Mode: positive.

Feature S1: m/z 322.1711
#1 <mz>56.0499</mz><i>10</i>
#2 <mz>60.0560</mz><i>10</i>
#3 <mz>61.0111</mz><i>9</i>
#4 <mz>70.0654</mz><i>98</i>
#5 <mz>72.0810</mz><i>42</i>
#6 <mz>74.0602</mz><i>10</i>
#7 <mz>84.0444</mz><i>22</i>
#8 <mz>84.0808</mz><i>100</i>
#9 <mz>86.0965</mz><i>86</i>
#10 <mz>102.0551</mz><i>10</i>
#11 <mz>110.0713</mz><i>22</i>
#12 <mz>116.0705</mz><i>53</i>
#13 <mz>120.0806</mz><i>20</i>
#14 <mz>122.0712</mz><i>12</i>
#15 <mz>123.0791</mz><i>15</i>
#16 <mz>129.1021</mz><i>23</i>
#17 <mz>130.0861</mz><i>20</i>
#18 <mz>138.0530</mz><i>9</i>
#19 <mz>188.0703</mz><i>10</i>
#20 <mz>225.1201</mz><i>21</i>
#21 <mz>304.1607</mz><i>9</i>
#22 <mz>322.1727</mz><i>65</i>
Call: Ion formula probably C14H25N3NaO4+. Elutes at 100 s.
Peaks: 56.0499 C3H6N+ | 70.0654 C4H8N+ | 72.0810 C4H10N+ | 74.0602 C3H8NO+ | 84.0444 C4H6NO+ | 84.0808 C5H10N+ | 86.0965 C5H12N+ | 102.0551 C4H8NO2+ | 110.0713 C5H8N3+ | 116.0705 C5H10NO2+ | 120.0806 C8H10N+ | 122.0712 C6H8N3+ | 123.0791 C6H9N3+• | 129.1021 C6H13N2O+ | 138.0530 C5H9NNaO2+ | 188.0703 C11H10NO2+ | 225.1201 C9H18N2NaO3+ (loss of C5H7NO) | 304.1607 C14H23N3NaO3+ (loss of H2O) | 322.1727 C14H25N3NaO4+ precursor

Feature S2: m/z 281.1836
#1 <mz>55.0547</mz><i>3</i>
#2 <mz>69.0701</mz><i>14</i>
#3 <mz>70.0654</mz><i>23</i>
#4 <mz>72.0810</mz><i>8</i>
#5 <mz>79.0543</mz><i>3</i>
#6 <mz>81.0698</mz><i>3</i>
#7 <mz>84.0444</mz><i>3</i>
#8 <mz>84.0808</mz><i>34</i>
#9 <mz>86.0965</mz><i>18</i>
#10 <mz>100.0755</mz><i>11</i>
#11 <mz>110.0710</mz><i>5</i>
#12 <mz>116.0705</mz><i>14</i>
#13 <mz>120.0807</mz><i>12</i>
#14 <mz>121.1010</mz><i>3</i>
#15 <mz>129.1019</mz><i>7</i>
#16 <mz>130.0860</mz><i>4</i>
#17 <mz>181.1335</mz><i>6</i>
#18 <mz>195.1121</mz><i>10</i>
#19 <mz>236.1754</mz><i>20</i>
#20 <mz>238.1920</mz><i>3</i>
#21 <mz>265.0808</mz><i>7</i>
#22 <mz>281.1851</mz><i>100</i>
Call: Ion formula probably C15H25N2O3+. Elutes at 102 s.
Peaks: 55.0547 C4H7+ | 69.0701 C5H9+ | 70.0654 C4H8N+ | 72.0810 C4H10N+ | 79.0543 C6H7+ | 81.0698 C6H9+ | 84.0444 C4H6NO+ | 84.0808 C5H10N+ | 86.0965 C5H12N+ | 100.0755 C5H10NO+ | 116.0705 C5H10NO2+ | 120.0807 C8H10N+ | 121.1010 C9H13+ | 129.1019 C6H13N2O+ | 181.1335 C10H17N2O+ | 195.1121 C10H15N2O2+ (loss of C5H10O) | 281.1851 C15H25N2O3+ precursor

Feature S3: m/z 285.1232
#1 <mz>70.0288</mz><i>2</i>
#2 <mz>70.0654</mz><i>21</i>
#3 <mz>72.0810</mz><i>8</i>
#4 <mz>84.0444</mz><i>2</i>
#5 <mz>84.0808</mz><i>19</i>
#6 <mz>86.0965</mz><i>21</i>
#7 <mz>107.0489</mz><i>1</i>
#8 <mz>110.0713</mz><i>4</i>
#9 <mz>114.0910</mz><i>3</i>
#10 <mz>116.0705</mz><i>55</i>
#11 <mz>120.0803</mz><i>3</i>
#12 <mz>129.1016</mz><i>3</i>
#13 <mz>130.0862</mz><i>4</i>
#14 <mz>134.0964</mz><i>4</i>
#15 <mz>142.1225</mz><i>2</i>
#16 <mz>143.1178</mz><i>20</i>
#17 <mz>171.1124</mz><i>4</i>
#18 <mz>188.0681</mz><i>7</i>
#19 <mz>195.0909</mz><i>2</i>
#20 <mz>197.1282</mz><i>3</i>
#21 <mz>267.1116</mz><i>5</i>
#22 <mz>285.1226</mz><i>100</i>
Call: Ion formula probably C14H18N2NaO3+. Elutes at 105 s.
Peaks: 70.0288 C3H4NO+ | 70.0654 C4H8N+ | 72.0810 C4H10N+ | 84.0444 C4H6NO+ | 84.0808 C5H10N+ | 86.0965 C5H12N+ | 114.0910 C6H12NO+ | 116.0705 C5H10NO2+ | 120.0803 C8H10N+ | 129.1016 C6H13N2O+ | 134.0964 C9H12N+ | 143.1178 C7H15N2O+ | 171.1124 C8H15N2O2+ | 188.0681 C9H11NNaO2+ (loss of C5H7NO) | 197.1282 C10H17N2O2+ (loss of C4HNaO) | 267.1116 C14H16N2NaO2+ (loss of H2O) | 285.1226 C14H18N2NaO3+ precursor

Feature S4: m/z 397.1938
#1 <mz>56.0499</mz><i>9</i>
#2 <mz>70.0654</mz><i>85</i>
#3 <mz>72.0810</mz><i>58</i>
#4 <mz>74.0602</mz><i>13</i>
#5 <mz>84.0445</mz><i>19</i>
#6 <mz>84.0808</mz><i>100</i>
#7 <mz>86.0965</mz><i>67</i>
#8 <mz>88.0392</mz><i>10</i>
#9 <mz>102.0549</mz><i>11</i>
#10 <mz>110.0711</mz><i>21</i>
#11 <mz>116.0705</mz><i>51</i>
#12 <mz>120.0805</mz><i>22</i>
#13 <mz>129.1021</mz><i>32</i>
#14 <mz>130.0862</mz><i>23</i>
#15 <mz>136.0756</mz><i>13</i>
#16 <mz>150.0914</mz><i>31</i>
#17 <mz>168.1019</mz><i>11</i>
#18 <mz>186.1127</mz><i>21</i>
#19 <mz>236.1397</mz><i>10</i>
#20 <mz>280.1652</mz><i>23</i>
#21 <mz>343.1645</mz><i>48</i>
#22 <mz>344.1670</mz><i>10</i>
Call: C19H29N2O7+; most likely C19H28N2O7 as [M+H]+. No structure assigned. A better scan would help confirm this. Elutes at 106 s.
Peaks: 56.0499 C3H6N+ | 70.0654 C4H8N+ | 72.0810 C4H10N+ | 74.0602 C3H8NO+ | 84.0445 C4H6NO+ | 84.0808 C5H10N+ | 86.0965 C5H12N+ | 88.0392 C3H6NO2+ | 102.0549 C4H8NO2+ | 116.0705 C5H10NO2+ | 120.0805 C8H10N+ | 129.1021 C6H13N2O+ | 136.0756 C8H10NO+ | 150.0914 C9H12NO+ | 168.1019 C9H14NO2+ | 186.1127 C9H16NO3+ | 280.1652 C16H24O4+• | 343.1645 C19H23N2O4+ (loss of 3 H2O)

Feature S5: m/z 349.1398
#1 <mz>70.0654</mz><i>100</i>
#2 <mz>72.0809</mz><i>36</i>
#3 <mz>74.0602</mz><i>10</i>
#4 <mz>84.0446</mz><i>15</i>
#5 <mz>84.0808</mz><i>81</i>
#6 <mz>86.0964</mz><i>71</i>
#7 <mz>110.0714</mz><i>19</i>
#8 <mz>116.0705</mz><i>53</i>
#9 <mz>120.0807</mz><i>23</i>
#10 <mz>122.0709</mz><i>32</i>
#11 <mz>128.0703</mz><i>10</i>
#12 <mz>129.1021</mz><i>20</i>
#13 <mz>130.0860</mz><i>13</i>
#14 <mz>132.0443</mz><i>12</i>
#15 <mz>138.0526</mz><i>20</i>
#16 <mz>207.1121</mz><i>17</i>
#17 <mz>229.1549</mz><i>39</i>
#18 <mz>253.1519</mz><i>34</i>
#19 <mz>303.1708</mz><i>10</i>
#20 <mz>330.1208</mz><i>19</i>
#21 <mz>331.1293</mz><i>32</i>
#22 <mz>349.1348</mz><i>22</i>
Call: C17H21N2O6+; most likely C17H20N2O6 as [M+H]+. No structure assigned. A better scan would help confirm this. Elutes at 106 s.
Peaks: 70.0654 C4H8N+ | 72.0809 C4H10N+ | 74.0602 C3H8NO+ | 84.0446 C4H6NO+ | 84.0808 C5H10N+ | 86.0964 C5H12N+ | 116.0705 C5H10NO2+ | 120.0807 C8H10N+ | 128.0703 C6H10NO2+ | 129.1021 C6H13N2O+ | 132.0443 C8H6NO+ | 207.1121 C11H15N2O2+ | 330.1208 C17H18N2O5+• | 331.1293 C17H19N2O5+ (loss of H2O)

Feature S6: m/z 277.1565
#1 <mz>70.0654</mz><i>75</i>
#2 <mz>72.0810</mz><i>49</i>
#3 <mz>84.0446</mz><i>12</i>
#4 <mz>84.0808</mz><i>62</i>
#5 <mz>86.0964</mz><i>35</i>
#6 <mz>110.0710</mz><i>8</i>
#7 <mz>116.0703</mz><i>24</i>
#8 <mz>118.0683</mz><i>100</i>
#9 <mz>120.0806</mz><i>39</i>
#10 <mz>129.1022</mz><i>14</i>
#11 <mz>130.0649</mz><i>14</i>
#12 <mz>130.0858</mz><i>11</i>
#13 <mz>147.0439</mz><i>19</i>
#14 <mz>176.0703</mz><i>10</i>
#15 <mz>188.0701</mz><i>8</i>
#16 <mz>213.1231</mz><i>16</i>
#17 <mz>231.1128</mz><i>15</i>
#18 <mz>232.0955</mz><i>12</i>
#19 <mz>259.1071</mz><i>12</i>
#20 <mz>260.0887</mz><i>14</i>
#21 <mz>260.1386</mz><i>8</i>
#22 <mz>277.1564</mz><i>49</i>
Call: C12H25N2O3S+; most likely C12H24N2O3S as [M+H]+. No structure assigned. A better scan would help confirm this. Elutes at 107 s.
Peaks: 70.0654 C4H8N+ | 72.0810 C4H10N+ | 84.0446 C4H6NO+ | 84.0808 C5H10N+ | 86.0964 C5H12N+ | 116.0703 C5H10NO2+ | 118.0683 C5H12NS+ | 120.0806 C8H10N+ | 129.1022 C6H13N2O+ | 130.0649 C9H8N+ | 147.0439 C9H7O2+ | 213.1231 C10H17N2O3+ (loss of C2H8S) | 277.1564 C12H25N2O3S+ precursor
Ranked candidates for C12H24N2O3S [M+H]+: CCC(C)C(NC(=O)C(CCSC)NC)C(=O)O (in silico) 0.12 | CNC(CCSC)C(=O)NC(CC(C)C)C(=O)O (in silico) 0.03 | something else 0.85

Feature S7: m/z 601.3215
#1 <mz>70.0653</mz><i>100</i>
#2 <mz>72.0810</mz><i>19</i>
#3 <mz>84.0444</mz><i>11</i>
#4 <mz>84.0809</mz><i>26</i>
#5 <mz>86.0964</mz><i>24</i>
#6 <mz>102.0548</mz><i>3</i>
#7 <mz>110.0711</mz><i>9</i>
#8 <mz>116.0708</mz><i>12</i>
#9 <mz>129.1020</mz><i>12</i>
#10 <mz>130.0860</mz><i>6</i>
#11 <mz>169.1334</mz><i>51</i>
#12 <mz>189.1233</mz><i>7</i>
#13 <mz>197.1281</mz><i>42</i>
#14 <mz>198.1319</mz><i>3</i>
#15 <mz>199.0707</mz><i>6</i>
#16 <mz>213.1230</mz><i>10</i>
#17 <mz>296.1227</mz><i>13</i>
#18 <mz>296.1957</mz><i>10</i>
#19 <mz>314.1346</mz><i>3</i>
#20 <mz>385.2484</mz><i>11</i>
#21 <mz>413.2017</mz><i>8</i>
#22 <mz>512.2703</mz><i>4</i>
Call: Fragments with one fitting formula: 116.0708 C5H10NO2+, 86.0964 C5H12N+, 84.0809 C5H10N+, 84.0444 C4H6NO+, 72.0810 C4H10N+, 70.0653 C4H8N+. No formula scored well. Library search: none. Elutes at 107 s.

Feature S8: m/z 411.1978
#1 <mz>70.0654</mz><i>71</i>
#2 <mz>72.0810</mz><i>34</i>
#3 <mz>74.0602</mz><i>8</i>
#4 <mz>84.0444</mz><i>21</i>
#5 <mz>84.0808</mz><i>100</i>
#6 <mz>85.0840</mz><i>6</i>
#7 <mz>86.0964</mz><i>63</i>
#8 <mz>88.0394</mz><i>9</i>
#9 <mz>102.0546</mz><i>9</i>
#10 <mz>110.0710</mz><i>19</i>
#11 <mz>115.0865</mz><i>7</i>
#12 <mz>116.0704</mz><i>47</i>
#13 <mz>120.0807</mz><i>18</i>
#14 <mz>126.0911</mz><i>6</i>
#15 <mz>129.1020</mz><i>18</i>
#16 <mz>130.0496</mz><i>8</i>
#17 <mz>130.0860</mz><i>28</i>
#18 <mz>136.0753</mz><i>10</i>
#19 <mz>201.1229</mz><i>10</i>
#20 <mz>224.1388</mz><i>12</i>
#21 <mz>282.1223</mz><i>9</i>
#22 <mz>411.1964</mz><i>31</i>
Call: Fragments with one fitting formula: 130.0496 C5H8NO3+, 120.0807 C8H10N+, 116.0704 C5H10NO2+, 115.0865 C5H11N2O+, 102.0546 C4H8NO2+, 88.0394 C3H6NO2+, 86.0964 C5H12N+, 84.0808 C5H10N+, 84.0444 C4H6NO+, 74.0602 C3H8NO+, 72.0810 C4H10N+, 70.0654 C4H8N+. No formula scored well. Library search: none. Elutes at 108 s.

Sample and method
Source: Mus musculus
Mass spectrometer: Q Exactive
Study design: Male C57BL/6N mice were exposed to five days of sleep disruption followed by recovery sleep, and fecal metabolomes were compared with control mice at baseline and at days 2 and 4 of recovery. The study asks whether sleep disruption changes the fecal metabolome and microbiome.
Sample: method: C18 UHPLC, Q Exactive, positive mode; strain: C57BL/6N; material: feces
Project: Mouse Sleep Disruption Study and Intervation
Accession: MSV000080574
